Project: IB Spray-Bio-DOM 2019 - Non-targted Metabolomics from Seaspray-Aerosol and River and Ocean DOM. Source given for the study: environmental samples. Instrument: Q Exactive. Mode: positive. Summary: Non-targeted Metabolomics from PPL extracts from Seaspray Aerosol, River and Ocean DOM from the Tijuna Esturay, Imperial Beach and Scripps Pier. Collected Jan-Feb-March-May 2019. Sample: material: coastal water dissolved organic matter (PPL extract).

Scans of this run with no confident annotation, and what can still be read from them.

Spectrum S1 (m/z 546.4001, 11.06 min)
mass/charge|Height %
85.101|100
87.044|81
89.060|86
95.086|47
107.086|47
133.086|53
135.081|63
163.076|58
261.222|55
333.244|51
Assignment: Ion formula probably C29H56NO8+. Confidence 0.75.
Peaks: 261.222 C18H29O+; 163.076 C10H11O2+; 135.081 C9H11O+; 107.086 C8H11+; 95.086 C7H11+; 87.044 C4H7O2+; 85.101 C6H13+

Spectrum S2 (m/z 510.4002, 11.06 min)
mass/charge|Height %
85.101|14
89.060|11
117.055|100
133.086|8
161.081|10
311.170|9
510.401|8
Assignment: [M+NH4]+ of C26H52O8; a weak lead is CCCCCCCCCCCCCOCCOCCOCCOCCOCCOCC(=O)OC or something close to it. Likely class: Carboxylic acids and derivatives. Confidence 0.52.
Candidates for C26H52O8 [M+NH4]+, with the chance of each: CCCCCCCCCCCCCOCCOCCOCCOCCOCCOCC(=O)OC (0.52); not listed (0.48)
Peaks: 510.401 C26H56NO8+ (precursor); 311.170 C13H27O8+ loss of C13H29N; 161.081 C7H13O4+; 133.086 C6H13O3+; 117.055 C5H9O3+; 89.060 C4H9O2+; 85.101 C6H13+

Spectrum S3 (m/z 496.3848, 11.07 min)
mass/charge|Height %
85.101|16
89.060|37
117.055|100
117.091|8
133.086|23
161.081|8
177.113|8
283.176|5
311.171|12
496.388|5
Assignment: [M+NH4]+ of C25H50O8; probably CCCCCCCCCCCCOCCOCCOCCOCCOCCOCC(=O)OC or a near isomer. Likely class: Carboxylic acids and derivatives. Confidence 0.73.
Candidates for C25H50O8 [M+NH4]+, with the chance of each: CCCCCCCCCCCCOCCOCCOCCOCCOCCOCC(=O)OC (0.73); not listed (0.27)
Peaks: 496.388 C25H54NO8+ (precursor); 311.171 C13H27O8+ loss of C12H27N; 283.176 C12H27O7+; 177.113 C8H17O4+; 161.081 C7H13O4+; 133.086 C6H13O3+; 117.091 C6H13O2+; 117.055 C5H9O3+; 89.060 C4H9O2+; 85.101 C6H13+
